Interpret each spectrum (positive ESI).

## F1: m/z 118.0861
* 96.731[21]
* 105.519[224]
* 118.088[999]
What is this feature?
Ion formula C5H12NO2+; adduct and structure open. A better scan would help confirm this. tR 132 s.

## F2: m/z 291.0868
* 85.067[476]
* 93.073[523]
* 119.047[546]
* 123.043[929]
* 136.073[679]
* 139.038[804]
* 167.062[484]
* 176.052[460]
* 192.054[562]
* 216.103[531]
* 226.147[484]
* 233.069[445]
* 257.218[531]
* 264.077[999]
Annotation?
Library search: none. Formula: undetermined. Precursor loses HCN to 264.077. tR 133 s.

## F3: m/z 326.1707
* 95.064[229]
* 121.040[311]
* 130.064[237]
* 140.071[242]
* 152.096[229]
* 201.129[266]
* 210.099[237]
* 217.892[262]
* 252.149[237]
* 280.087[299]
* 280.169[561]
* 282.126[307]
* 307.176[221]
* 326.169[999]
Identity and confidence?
Best ion formula, uncertain: C15H24N3O5+. A better scan would help confirm this. tR 133 s.

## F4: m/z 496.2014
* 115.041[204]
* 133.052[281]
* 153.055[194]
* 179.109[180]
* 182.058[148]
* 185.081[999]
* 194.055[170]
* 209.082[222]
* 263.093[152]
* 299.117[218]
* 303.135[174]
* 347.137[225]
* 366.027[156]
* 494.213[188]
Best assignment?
Best ion formula, uncertain: C20H34NO13+. Estimated probability 0.81. tR 134 s.
Peak assignments: m/z 153.055 C8H9O3+; m/z 185.081 C9H13O4+; m/z 263.093 C14H15O5+

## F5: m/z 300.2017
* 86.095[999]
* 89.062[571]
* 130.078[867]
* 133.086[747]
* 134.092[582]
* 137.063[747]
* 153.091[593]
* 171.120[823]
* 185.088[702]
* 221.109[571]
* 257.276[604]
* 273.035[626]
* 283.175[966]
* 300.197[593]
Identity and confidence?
Ion formula C12H30NO7+; adduct and structure open. A better scan would help confirm this. Some main peaks are unassigned, so the spectrum may be mixed. tR 135 s.

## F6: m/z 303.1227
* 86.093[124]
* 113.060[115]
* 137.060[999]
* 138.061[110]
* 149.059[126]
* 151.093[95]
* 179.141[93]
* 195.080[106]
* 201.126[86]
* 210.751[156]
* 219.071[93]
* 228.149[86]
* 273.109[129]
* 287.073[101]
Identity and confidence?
Best ion formula, uncertain: C17H19O5+. Estimated probability 0.81. tR 137 s.
Peak assignments: m/z 113.060 C6H9O2+; m/z 137.060 C8H9O2+; m/z 149.059 C9H9O2+; m/z 195.080 C14H11O+; m/z 201.126 C14H17O+

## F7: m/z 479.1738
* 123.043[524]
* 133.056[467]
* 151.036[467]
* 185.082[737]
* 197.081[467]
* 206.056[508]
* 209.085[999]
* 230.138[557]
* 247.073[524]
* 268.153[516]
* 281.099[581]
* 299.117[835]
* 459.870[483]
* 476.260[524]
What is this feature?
Best ion formula, uncertain: C20H31O13+. A better scan would help confirm this. Some main peaks are unassigned, so the spectrum may be mixed. tR 137 s.

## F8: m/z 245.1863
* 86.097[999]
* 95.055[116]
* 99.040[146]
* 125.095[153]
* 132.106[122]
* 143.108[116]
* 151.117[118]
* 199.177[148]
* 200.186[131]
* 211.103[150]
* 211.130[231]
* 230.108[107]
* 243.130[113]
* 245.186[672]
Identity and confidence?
C12H25N2O3+; most likely C12H24N2O3 as [M+H]+. No structure assigned. tR 139 s.

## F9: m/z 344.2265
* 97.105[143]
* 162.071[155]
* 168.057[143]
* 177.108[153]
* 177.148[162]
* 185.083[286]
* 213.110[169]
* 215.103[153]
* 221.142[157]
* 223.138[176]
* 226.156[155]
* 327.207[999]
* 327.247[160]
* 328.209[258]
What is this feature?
Best ion formula, uncertain: C14H34NO8+. A better scan would help confirm this. Some main peaks are unassigned, so the spectrum may be mixed. tR 139 s.

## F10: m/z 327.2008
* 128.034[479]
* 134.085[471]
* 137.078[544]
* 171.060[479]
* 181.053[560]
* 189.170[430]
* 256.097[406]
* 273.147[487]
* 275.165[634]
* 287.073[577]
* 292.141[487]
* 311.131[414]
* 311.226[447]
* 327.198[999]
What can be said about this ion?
Best ion formula, uncertain: C14H31O8+. A better scan would help confirm this. Some main peaks are unassigned, so the spectrum may be mixed. tR 140 s.

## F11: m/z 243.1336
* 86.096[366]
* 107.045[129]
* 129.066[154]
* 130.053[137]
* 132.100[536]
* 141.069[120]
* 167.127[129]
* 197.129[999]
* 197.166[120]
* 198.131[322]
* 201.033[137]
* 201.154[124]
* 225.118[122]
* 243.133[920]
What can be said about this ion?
C11H19N2O4+; most likely C11H18N2O4 as [M+H]+. No structure assigned. Class: Carboxylic acids and derivatives. Estimated probability 0.81. tR 140 s.
Peak assignments: m/z 86.096 C5H12N+; m/z 107.045 C2H7N2O3+; m/z 129.066 C5H9N2O2+; m/z 132.100 C6H14NO2+; m/z 197.129 C10H17N2O2+ (loss of CH2O2); m/z 243.133 C11H19N2O4+ (precursor)
Structure candidates for C11H18N2O4 [M+H]+, most likely first: Pyroglutamylleucine, CC(C)CC(NC(=O)C1CCC(=O)N1)C(=O)O: 0.38; PyroglutamylIsoleucine, CCC(C)C(NC(=O)C1CCC(=O)N1)C(=O)O: 0.14; 2-[(5-oxopyrrolidine-2-carbonyl)amino]hexanoic acid, CCCCC(NC(=O)C1CCC(=O)N1)C(=O)O: 0.04; something else: 0.44

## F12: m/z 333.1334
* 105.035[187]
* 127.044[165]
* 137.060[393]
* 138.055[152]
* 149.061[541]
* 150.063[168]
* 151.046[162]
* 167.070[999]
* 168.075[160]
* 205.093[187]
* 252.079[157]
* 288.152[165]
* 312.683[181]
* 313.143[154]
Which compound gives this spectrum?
Possibly a dimer of the ion at 167.070. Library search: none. Formula candidates: C10H27N2O6P2+ 0.08. tR 141 s.

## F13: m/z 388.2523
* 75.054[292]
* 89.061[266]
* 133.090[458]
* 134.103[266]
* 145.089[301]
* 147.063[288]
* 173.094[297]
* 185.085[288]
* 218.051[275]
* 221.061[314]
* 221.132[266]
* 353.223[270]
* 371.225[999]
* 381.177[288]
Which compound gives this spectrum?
Best ion formula, uncertain: C16H38NO9+. A better scan would help confirm this. Some main peaks are unassigned, so the spectrum may be mixed. tR 145 s.

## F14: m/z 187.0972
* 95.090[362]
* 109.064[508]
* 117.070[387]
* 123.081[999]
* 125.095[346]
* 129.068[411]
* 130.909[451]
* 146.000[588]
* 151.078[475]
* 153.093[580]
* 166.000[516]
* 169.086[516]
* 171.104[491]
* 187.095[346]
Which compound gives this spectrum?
Ion formula C9H15O4+; adduct and structure open. A better scan would help confirm this. Some main peaks are unassigned, so the spectrum may be mixed. tR 151 s.

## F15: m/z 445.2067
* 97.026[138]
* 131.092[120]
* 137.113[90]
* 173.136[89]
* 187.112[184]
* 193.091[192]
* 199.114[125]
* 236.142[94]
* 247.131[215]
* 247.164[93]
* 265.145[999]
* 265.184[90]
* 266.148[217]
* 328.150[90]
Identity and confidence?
C21H33O10+; most likely C21H32O10 as [M+H]+. No structure assigned. Estimated probability 0.79. tR 153 s.
Peak assignments: m/z 187.112 C13H15O+; m/z 247.131 C15H19O3+; m/z 265.145 C15H21O4+
Structure candidates for C21H32O10 [M+H]+, most likely first: dihydrophaseic acid 4-O-glucoside, CC(C=CC1(O)C2(C)COC1(C)CC(OC1OC(CO)C(O)C(O)C1O)C2)=CC(=O)O: 0.43; something else: 0.57

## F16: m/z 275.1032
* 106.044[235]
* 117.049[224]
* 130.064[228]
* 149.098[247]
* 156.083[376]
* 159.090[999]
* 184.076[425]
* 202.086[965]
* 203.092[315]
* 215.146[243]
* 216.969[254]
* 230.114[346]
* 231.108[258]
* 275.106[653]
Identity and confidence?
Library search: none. Formula candidates: C14H15N2O4+ 0.70. The first would be C14H14N2O4 as [M+H]+. If C14H15N2O4+: peaks explained: 202.086 C12H12NO2+, 184.076 C12H10NO+, 130.064 C9H8N+. tR 153 s.

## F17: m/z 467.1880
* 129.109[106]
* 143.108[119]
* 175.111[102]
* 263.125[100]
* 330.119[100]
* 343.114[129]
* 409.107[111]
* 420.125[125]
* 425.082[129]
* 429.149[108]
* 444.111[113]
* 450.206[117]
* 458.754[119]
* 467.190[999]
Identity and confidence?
Best ion formula, uncertain: C21H32NaO10+. Another ion of the same compound would help confirm this. tR 154 s.

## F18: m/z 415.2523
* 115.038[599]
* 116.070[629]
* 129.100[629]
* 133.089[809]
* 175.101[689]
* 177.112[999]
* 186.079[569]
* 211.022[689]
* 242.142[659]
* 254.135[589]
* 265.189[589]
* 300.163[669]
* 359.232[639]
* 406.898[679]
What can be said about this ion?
Best ion formula, uncertain: C18H39O10+. A better scan would help confirm this. Some main peaks are unassigned, so the spectrum may be mixed. tR 157 s.

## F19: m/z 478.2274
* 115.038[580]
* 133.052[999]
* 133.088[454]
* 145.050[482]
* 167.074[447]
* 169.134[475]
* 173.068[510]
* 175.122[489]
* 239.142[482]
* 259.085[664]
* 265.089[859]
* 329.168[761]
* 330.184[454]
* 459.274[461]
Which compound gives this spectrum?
Ion formula C21H36NO11+; adduct and structure open. A better scan would help confirm this. Estimated probability 0.93. tR 159 s.
Peak assignments: m/z 115.038 C5H7O3+; m/z 145.050 C6H9O4+; m/z 239.142 C17H19O+

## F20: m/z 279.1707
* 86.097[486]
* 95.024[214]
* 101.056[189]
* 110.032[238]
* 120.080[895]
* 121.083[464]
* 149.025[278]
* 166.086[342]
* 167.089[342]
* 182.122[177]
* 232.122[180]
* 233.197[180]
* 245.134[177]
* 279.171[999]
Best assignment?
Best ion formula, uncertain: C15H23N2O3+. tR 162 s.

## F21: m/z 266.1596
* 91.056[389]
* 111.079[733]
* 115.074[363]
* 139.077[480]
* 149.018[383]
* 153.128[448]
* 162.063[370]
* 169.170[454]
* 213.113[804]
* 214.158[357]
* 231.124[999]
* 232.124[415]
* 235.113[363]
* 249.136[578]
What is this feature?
Best ion formula, uncertain: C11H24NO6+. A better scan would help confirm this. tR 162 s.

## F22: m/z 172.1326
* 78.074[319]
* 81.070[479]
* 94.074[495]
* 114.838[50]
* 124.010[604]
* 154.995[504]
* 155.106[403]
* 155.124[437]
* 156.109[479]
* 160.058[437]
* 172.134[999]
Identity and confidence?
Ion formula C9H18NO2+; adduct and structure open. A better scan would help confirm this. Some main peaks are unassigned, so the spectrum may be mixed. tR 162 s.

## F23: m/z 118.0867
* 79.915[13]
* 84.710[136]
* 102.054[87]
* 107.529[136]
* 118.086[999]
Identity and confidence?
Ion formula C5H12NO2+; adduct and structure open. A better scan would help confirm this. tR 163 s.

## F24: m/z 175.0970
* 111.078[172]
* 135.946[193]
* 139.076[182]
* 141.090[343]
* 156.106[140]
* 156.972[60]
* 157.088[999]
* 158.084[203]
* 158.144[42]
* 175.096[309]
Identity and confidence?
Ion formula C8H15O4+; adduct and structure open. A better scan would help confirm this. tR 165 s.

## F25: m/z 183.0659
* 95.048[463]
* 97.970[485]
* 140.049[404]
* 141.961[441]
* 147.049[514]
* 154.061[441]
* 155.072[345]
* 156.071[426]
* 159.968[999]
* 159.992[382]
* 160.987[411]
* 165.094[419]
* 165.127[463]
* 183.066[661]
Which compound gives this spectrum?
C9H11O4+; most likely C9H10O4 as [M+H]+. No structure assigned. Some main peaks are unassigned, so the spectrum may be mixed. tR 165 s.

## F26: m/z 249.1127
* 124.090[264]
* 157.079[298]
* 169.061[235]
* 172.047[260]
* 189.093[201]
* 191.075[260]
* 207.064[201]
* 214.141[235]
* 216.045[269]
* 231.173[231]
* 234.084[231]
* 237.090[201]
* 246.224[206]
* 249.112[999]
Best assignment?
Best ion formula, uncertain: C14H17O4+. Some main peaks are unassigned, so the spectrum may be mixed. tR 165 s.

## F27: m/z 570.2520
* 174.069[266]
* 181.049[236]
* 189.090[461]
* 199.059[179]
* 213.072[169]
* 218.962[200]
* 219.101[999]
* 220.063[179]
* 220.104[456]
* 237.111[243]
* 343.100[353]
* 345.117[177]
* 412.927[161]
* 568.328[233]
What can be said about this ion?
C27H40NO12+; most likely C27H36O12 as [M+NH4]+. No structure assigned. A better scan would help confirm this. Estimated probability 0.88. tR 168 s.
Peak assignments: m/z 181.049 C9H9O4+; m/z 189.090 C12H13O2+; m/z 199.059 C9H11O5+; m/z 218.962 C2H3O12+; m/z 219.101 C13H15O3+; m/z 237.111 C13H17O4+; m/z 343.100 C15H19O9+; m/z 345.117 C15H21O9+
Structure candidates for C27H36O12 [M+NH4]+, most likely first: 5'-Methoxyisolariciresinol 3alpha-O-beta-glucopyranoside, COc1cc2c(cc1O)C(c1cc(OC)c(O)c(OC)c1)C(COC1OC(CO)C(O)C(O)C1O)C(CO)C2: 0.16; COc1cc2c(cc1O)C(c1cc(OC)c(O)c(OC)c1)C(CO)C(COC1OC(CO)C(O)C(O)C1O)C2: 0.16; COc1cc2c(cc1OC1OC(CO)C(O)C(O)C1O)C(c1cc(OC)c(O)c(OC)c1)C(CO)C(CO)C2: 0.03; something else: 0.65

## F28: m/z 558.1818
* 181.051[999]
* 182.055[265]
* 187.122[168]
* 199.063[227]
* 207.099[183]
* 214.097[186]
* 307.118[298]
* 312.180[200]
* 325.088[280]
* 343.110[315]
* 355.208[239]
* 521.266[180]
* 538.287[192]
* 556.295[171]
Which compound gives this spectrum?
Best ion formula, uncertain: C24H32NO14+. A better scan would help confirm this. Estimated probability 0.76. tR 168 s.
Peak assignments: m/z 307.118 C16H19O6+; m/z 312.180 C16H26NO5+; m/z 325.088 C15H17O8+

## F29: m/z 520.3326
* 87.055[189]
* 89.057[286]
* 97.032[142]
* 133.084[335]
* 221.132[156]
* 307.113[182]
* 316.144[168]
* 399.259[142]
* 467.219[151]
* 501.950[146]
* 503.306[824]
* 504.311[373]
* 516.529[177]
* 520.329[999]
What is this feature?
Ion formula C22H50NO12+; adduct and structure open. A better scan would help confirm this. tR 169 s.

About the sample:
Organism or sample type: Homo sapiens
Acquired on: maXis
Sample: clinical group: healthy; material: skin swab, Foot; time: week 9; method: C18 positive ESI, maXis Q-TOF; treatment: personal products resumed
Title: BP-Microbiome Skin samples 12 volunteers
